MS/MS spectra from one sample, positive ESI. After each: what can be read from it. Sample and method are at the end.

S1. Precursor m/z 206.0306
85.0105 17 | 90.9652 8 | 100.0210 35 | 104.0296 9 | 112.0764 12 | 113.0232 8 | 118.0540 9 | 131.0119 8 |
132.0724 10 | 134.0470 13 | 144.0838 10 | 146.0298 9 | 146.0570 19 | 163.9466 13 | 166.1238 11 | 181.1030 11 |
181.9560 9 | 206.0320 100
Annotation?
Low-mass fragments fit 113.0232 C5H5O3+. It comes off at 1.9 min.

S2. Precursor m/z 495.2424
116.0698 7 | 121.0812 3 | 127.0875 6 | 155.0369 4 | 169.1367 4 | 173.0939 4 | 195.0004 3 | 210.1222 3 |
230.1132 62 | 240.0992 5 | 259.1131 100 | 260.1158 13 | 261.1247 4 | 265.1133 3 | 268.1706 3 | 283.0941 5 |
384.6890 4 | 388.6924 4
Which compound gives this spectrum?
Low-mass fragments fit 127.0875 C6H11N2O+, 116.0698 C5H10NO2+. It comes off at 2.0 min.

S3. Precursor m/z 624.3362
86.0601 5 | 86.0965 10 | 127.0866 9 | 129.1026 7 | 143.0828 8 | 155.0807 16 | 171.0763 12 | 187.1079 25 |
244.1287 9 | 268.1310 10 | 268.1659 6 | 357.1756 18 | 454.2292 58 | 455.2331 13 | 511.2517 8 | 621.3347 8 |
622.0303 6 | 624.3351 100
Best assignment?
Ion formula probably C28H46N7O9+. It comes off at 2.2 min.
Assigned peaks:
624.3351 C28H46N7O9+ (precursor)
268.1659 C13H22N3O3+
187.1079 C8H15N2O3+
171.0763 C7H11N2O3+
155.0807 C7H11N2O2+
143.0828 C6H11N2O2+
129.1026 C6H13N2O+
127.0866 C6H11N2O+
86.0965 C5H12N+
86.0601 C4H8NO+

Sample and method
Organism listed for the study: Homo sapiens
Acquired on: maXis
Study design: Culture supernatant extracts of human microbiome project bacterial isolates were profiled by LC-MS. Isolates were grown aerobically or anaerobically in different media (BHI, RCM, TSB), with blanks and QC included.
Sample metadata: extract: SPE, 100% methanol elution; strain: Prevotella sp. F0108; setting: anaerobic; method: C18 reverse phase, positive ESI, maXis Impact HD; medium: reinforced clostridial medium; material: culture supernatant
Data set: HMP cultures full set
